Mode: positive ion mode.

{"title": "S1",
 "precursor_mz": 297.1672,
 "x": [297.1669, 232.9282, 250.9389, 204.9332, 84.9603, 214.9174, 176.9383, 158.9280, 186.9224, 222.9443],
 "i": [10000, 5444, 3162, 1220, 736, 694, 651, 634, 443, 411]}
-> Likely inorganic or metal-containing ion. RT = 4.9 min

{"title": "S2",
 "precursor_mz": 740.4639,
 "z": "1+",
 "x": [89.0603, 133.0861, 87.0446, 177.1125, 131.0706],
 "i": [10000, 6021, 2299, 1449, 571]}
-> [M+NH4]+ of C32H66O17, probably HO-PEG16-OH, OCCOCCOCCOCCOCCOCCOCCOCCOCCOCCOCCOCCOCCOCCOCCOCCO. Class: Organooxygen compounds. RT = 5.0 min.
Possible structures for C32H66O17 [M+NH4]+ (probability): 0.83 HO-PEG16-OH, OCCOCCOCCOCCOCCOCCOCCOCCOCCOCCOCCOCCOCCOCCOCCOCCO; 0.17 something else
Peaks: 177.1125 C8H17O4+ (piece *CCOCCOCCOCCO); 133.0861 C6H13O3+ (piece *CCOCCOCCO); 131.0706 C6H11O3+; 89.0603 C4H9O2+ (piece *CCOCCO); 87.0446 C4H7O2+

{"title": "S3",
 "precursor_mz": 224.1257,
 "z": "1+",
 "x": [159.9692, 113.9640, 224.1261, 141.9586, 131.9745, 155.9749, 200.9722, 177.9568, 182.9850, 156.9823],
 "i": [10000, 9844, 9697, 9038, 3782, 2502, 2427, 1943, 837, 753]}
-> Likely inorganic or metal-containing ion. RT = 5.0 min

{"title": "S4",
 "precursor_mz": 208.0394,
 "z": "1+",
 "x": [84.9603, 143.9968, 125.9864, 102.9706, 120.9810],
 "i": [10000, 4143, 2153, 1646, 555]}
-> Probably not a sample metabolite as such: calcium adduct ion, CaC7H10N3O2+. RT = 5.2 min

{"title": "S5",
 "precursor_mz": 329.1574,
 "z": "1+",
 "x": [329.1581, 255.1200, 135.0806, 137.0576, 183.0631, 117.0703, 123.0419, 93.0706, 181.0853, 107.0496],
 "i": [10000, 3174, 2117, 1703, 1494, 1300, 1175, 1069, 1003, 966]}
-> Ion C14H26NaO7+, likely [M+Na]+ of C14H26O7; structure open. A better scan would help confirm this. RT = 5.2 min.
Peaks: 329.1581 precursor; 183.0631 C7H12NaO4+ (C7H14O3 lost); 137.0576 C6H10NaO2+ (C8H16O5 lost); 135.0806 C9H11O+ (C5H15NaO6 lost); 123.0419 C5H8NaO2+; 117.0703 C9H9+; 107.0496 C7H7O+; 93.0706 C7H9+

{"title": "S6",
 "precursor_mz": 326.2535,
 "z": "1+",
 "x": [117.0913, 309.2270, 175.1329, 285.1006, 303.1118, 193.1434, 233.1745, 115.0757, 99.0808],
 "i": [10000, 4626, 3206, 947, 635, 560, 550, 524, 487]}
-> Tentatively PPG (5), CC(O)COC(C)COC(C)COC(C)COC(C)CO or a related isomer (C15H32O6, [M+NH4]+). RT = 5.5 min.
Possible structures for C15H32O6 [M+NH4]+ (probability): 0.33 PPG (5), CC(O)COC(C)COC(C)COC(C)COC(C)CO; 0.22 OCCCOCCCOCCCOCCCOCCCO; 0.06 CC(O)COCC(C)OCC(C)OCC(C)OCC(C)O (in silico); 0.04 CC(O)COC(C)COCC(C)OCC(C)OCC(C)O; 0.03 CC(O)COCC(C)OC(C)COCC(C)OC(C)CO; 0.32 something else
Peaks: 309.2270 C15H33O6+ (NH3 lost); 233.1745 C12H25O4+ (C3H11NO2 lost); 193.1434 C9H21O4+ (C6H15NO2 lost); 175.1329 C9H19O3+ (C6H17NO3 lost); 117.0913 C6H13O2+; 115.0757 C6H11O2+; 99.0808 C6H11O+

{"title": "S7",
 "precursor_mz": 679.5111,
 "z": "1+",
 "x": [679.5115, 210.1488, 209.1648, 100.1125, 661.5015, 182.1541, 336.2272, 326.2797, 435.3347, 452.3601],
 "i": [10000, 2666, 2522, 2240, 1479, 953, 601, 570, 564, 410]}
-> Tentatively O=C1CCCCC(=O)NCCCCCCNC(=O)CCCCC(=O)NCCCCCCNC(=O)CCCCC(=O)NCCCCCCN1 or a related isomer (C36H66N6O6, [M+H]+). Class: Lactams. RT = 5.5 min.
Possible structures for C36H66N6O6 [M+H]+ (probability): 0.35 O=C1CCCCC(=O)NCCCCCCNC(=O)CCCCC(=O)NCCCCCCNC(=O)CCCCC(=O)NCCCCCCN1; 0.65 something else
Peaks: 679.5115 precursor; 661.5015 C36H65N6O5+ (H2O lost); 452.3601 C24H46N5O3+; 435.3347 C24H43N4O3+; 210.1488 C12H20NO2+; 209.1648 C12H21N2O+; 182.1541 C11H20NO+; 100.1125 C6H14N+

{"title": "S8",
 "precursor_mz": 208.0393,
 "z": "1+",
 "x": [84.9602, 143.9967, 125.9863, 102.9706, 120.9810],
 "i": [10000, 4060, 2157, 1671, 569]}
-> Probably not a sample metabolite as such: calcium adduct ion, CaC7H10N3O2+. RT = 5.6 min

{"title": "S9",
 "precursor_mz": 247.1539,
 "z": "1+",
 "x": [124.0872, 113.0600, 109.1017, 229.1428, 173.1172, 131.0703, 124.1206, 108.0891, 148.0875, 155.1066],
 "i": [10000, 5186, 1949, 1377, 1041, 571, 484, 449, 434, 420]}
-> Ion C12H23O5+, likely [M+H]+ of C12H22O5; structure open. RT = 5.8 min

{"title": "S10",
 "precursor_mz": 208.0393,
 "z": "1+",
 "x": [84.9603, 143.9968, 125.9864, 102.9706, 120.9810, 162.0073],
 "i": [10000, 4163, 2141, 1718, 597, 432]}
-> Probably not a sample metabolite as such: calcium adduct ion, CaC7H10N3O2+. RT = 6.1 min

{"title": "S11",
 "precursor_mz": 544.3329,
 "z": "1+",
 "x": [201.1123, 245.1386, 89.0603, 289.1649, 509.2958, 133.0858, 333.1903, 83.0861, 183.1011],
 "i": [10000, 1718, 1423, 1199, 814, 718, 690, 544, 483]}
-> [M+NH4]+ of C24H46O12; best candidate, uncertain: O=C(CCCCCCC(=O)OCCOCCOCCOCCO)OCCOCCOCCOCCO. Class: Fatty Acyls. RT = 6.1 min.
Possible structures for C24H46O12 [M+NH4]+ (probability): 0.62 O=C(CCCCCCC(=O)OCCOCCOCCOCCO)OCCOCCOCCOCCO; 0.38 something else
Peaks: 509.2958 C24H45O11+ (H2O + NH3 lost); 289.1649 C14H25O6+; 245.1386 C12H21O5+; 201.1123 C10H17O4+; 133.0858 C6H13O3+; 89.0603 C4H9O2+; 83.0861 C6H11+

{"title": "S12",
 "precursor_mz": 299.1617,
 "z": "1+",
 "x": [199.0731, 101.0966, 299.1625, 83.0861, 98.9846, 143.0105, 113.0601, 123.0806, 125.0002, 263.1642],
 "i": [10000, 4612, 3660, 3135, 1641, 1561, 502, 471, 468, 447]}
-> [M+H]+ of C12H27O6P; best candidate, uncertain: Bis(2-butoxyethyl) hydrogen phosphate, CCCCOCCOP(=O)(O)OCCOCCCC. Class: Organic phosphoric acids and derivatives. RT = 6.2 min.
Possible structures for C12H27O6P [M+H]+ (probability): 0.59 Bis(2-butoxyethyl) hydrogen phosphate, CCCCOCCOP(=O)(O)OCCOCCCC; 0.41 something else
Peaks: 299.1625 precursor; 199.0731 C6H16O5P+ (C6H12O lost); 143.0105 C2H8O5P+ (C10H20O lost); 125.0002 C2H6O4P+ (C10H22O2 lost); 123.0806 C8H11O+ (C4H17O5P lost); 113.0601 C6H9O2+ (C6H19O4P lost); 101.0966 C6H13O+ (C6H15O5P lost); 98.9846 H4O4P+; 83.0861 C6H11+

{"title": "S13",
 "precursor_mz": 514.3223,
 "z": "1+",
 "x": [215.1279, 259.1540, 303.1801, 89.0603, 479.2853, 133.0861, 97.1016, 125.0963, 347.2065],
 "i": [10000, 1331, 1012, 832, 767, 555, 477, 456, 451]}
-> Ion C23H48NO11+, likely [M+NH4]+ of C23H44O11; structure open. RT = 6.6 min.
Possible structures for C23H44O11 [M+NH4]+ (probability): 0.15 O=C(O)CCCCCCCC(=O)OCCOCCOCCOCCOCCOCCOCCO (in silico); 0.07 O=C(CCCCCCCC(=O)OCCOCCOCCOCCO)OCCOCCOCCO (in silico); 0.78 something else
Peaks: 479.2853 C23H43O10+ (H2O + NH3 lost); 259.1540 C13H23O5+; 215.1279 C11H19O4+; 133.0861 C6H13O3+; 125.0963 C8H13O+; 97.1016 C7H13+; 89.0603 C4H9O2+

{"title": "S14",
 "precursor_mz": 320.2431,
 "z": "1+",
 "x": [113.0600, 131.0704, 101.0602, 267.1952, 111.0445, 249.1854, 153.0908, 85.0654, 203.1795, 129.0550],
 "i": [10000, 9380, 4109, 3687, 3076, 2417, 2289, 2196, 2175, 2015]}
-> A weak lead: FA 16:1;O3, C16H30O5, [M+NH4]+. RT = 6.7 min.
Peaks: 249.1854 C16H25O2+ (H9NO3 lost); 203.1795 C15H23+ (CH11NO5 lost); 153.0908 C9H13O2+ (C7H21NO3 lost); 131.0704 C6H11O3+ (C10H23NO2 lost); 129.0550 C6H9O3+ (C10H25NO2 lost); 113.0600 C6H9O2+; 111.0445 C6H7O2+; 101.0602 C5H9O2+; 85.0654 C5H9O+

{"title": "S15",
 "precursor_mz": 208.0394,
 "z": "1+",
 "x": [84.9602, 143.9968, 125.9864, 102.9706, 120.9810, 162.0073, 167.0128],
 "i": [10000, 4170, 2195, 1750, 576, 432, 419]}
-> Probably not a sample metabolite as such: calcium adduct ion, CaC7H10N3O2+. RT = 6.8 min

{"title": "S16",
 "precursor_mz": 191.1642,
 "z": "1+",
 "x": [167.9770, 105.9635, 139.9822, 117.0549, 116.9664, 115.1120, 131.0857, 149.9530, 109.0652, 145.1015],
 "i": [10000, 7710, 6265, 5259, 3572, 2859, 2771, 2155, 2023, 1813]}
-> Ion formula probably C10H23O3+. Some main peaks are unassigned, so the spectrum may be mixed. RT = 6.9 min

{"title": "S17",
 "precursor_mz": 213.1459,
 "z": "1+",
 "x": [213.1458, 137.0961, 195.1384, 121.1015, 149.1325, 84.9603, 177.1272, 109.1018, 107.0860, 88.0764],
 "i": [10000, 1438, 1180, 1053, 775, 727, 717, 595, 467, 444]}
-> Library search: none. No confident formula. Fragments with one fitting formula: 137.0961 C9H13O+. RT = 6.9 min

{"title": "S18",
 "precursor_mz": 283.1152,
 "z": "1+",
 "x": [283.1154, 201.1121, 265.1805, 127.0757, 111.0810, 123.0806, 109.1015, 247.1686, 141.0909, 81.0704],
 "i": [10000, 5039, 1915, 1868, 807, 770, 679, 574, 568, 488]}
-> Ion formula probably C12H20NaO6+. A better scan would help confirm this. RT = 7.0 min.
Possible structures for C12H20O6 [M+Na]+ (probability): 0.06 COC1(C)CC(OC(C)=O)OC(C)C1OC(C)=O; 0.04 2,2-bis(acetyloxymethyl)butyl acetate, CCC(COC(C)=O)(COC(C)=O)COC(C)=O; 0.90 something else
Peaks: 283.1154 precursor; 201.1121 C10H17O4+ (C2H3NaO2 lost); 141.0909 C8H13O2+ (C4H7NaO4 lost); 127.0757 C7H11O2+ (C5H9NaO4 lost); 123.0806 C8H11O+ (C4H9NaO5 lost); 111.0810 C7H11O+ (C5H9NaO5 lost); 109.1015 C8H13+ (C4H7NaO6 lost); 81.0704 C6H9+

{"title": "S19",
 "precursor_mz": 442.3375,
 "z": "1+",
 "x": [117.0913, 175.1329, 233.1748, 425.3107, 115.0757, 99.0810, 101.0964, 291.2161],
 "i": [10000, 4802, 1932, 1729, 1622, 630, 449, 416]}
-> [M+NH4]+ of C21H44O8, probably PPG (7), CC(O)COC(C)COC(C)COC(C)COC(C)COC(C)COC(C)CO. Class: Organooxygen compounds. RT = 7.1 min.
Possible structures for C21H44O8 [M+NH4]+ (probability): 0.76 PPG (7), CC(O)COC(C)COC(C)COC(C)COC(C)COC(C)COC(C)CO; 0.04 CC(O)COCC(C)OCC(C)OCC(C)OCC(C)OCC(C)OCC(C)O; 0.20 something else
Peaks: 425.3107 C21H45O8+ (NH3 lost); 233.1748 C12H25O4+; 175.1329 C9H19O3+; 117.0913 C6H13O2+; 115.0757 C6H11O2+; 101.0964 C6H13O+; 99.0810 C6H11O+

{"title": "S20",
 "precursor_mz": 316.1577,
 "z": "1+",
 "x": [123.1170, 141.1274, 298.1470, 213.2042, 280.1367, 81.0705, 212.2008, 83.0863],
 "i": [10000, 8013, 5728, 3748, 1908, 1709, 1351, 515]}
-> Ion C15H26NO4S+, likely [M+H]+ of C15H25NO4S; structure open. RT = 7.1 min.
Peaks: 280.1367 C15H22NO2S+ (2 H2O lost); 212.2008 C13H26NO+ (C2O3S lost); 141.1274 C9H17O+ (C6H9NO3S lost); 123.1170 C9H15+ (C6H11NO4S lost); 83.0863 C6H11+; 81.0705 C6H9+

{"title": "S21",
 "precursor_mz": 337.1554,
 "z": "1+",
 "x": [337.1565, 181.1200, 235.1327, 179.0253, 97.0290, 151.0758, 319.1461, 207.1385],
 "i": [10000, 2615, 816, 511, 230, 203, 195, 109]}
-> Ion formula probably C15H26N2NaO3S+. This ion alone may not settle the call. RT = 7.2 min.
Peaks: 337.1565 precursor; 319.1461 C15H24N2NaO2S+ (H2O lost); 235.1327 C14H19O3+ (CH7N2NaS lost); 207.1385 C13H19O2+ (C2H7N2NaOS lost); 181.1200 C9H18NaO2+ (C6H8N2OS lost); 151.0758 C9H11O2+ (C6H15N2NaOS lost); 97.0290 C5H5O2+

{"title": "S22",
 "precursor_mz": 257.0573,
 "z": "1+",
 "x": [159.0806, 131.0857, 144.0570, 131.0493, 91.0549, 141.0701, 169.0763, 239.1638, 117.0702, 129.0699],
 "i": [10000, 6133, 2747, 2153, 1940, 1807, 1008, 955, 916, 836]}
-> Ion formula probably C11H14O5P+. RT = 7.3 min.
Peaks: 159.0806 C11H11O+ (H3PO4 lost); 144.0570 C10H8O+•; 141.0701 C11H9+ (H5O5P lost); 131.0857 C10H11+ (CH3O5P lost); 131.0493 C9H7O+ (C2H7O4P lost); 129.0699 C10H9+ (CH5O5P lost); 117.0702 C9H9+ (C2H5O5P lost); 91.0549 C7H7+ (C4H7O5P lost)

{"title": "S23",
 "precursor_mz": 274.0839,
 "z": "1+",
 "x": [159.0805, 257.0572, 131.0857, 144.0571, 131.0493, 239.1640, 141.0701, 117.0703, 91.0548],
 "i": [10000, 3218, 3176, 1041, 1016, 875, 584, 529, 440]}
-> Ion formula probably C11H17NO5P+. RT = 7.3 min.
Peaks: 257.0572 C11H14O5P+ (NH3 lost); 141.0701 C11H9+ (H8NO5P lost); 131.0857 C10H11+ (CH6NO5P lost); 131.0493 C9H7O+ (C2H10NO4P lost); 117.0703 C9H9+ (C2H8NO5P lost); 91.0548 C7H7+ (C4H10NO5P lost)

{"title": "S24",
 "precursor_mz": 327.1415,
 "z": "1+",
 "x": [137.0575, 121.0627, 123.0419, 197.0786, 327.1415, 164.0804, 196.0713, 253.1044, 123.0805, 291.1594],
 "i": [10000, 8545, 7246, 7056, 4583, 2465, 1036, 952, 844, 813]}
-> Ion C14H24NaO7+, likely [M+Na]+ of C14H24O7; structure open. RT = 7.3 min.
Peaks: 327.1415 precursor; 197.0786 C8H14NaO4+ (C6H10O3 lost); 137.0575 C6H10NaO2+ (C8H14O5 lost); 123.0805 C8H11O+; 123.0419 C5H8NaO2+; 121.0627 C6H10NaO+

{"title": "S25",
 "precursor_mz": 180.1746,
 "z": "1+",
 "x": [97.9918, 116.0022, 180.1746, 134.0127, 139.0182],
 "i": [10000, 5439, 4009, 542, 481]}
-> Ion formula C12H22N+; adduct and structure open. This ion alone may not settle the call. Some main peaks are unassigned, so the spectrum may be mixed. RT = 7.4 min

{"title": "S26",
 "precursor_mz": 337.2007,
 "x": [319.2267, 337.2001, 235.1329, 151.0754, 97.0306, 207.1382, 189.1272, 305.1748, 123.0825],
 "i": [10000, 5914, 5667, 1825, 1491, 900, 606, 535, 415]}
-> Ion formula C19H29O5+; adduct and structure open. A better scan would help confirm this. RT = 7.5 min

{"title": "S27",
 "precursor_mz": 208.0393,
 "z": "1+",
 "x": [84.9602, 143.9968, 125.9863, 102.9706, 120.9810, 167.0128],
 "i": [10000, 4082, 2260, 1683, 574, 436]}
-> Probably not a sample metabolite as such: calcium adduct ion, CaC7H10N3O2+. RT = 7.7 min

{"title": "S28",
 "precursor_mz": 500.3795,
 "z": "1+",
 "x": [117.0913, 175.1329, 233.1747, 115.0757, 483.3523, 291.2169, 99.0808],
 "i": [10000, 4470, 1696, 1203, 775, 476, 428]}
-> [M+NH4]+ of C24H50O9, probably PPG (8), CC(O)COC(C)COC(C)COC(C)COC(C)COC(C)COC(C)COC(C)CO. Class: Organooxygen compounds. RT = 7.8 min.
Possible structures for C24H50O9 [M+NH4]+ (probability): 0.77 PPG (8), CC(O)COC(C)COC(C)COC(C)COC(C)COC(C)COC(C)COC(C)CO; 0.05 OCCCOCCCOCCCOCCCOCCCOCCCOCCCOCCCO; 0.04 CC(O)COC(C)COC(C)COC(C)COCC(C)OCC(C)OCC(C)OCC(C)O; 0.14 something else
Peaks: 233.1747 C12H25O4+; 175.1329 C9H19O3+; 117.0913 C6H13O2+; 115.0757 C6H11O2+; 99.0808 C6H11O+

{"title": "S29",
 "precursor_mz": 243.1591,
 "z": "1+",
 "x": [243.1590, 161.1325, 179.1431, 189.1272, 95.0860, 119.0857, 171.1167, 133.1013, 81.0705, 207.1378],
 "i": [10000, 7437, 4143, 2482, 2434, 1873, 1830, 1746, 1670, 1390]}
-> A weak lead: FA 13:2;O2, C13H22O4, [M+H]+. RT = 7.8 min.
Peaks: 243.1590 precursor; 207.1378 C13H19O2+ (2 H2O lost); 189.1272 C13H17O+ (3 H2O lost); 179.1431 C12H19O+ (CH2O2 + H2O lost); 171.1167 C13H15+ (H8O4 lost); 161.1325 C12H17+ (CH6O4 lost); 133.1013 C10H13+ (C3H10O4 lost); 119.0857 C9H11+ (C4H12O4 lost); 95.0860 C7H11+ (C6H12O4 lost); 81.0705 C6H9+ (C7H14O4 lost)

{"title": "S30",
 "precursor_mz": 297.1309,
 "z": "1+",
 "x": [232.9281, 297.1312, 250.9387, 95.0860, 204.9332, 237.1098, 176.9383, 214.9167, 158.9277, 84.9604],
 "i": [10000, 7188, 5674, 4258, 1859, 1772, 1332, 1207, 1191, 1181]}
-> Ion C13H22NaO6+, likely [M+Na]+ of C13H22O6; structure open. Some main peaks are unassigned, so the spectrum may be mixed. RT = 8.0 min

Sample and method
Organism or sample type: Pseudo-nitzschia antarctica
Mass spectrometer: Q Exactive
This injection: material: cell extract; method: Q Exactive, positive mode, top5 DDA; extract: 20% methanol
Data set: Pseudonitzschia Cell Extracts 191228
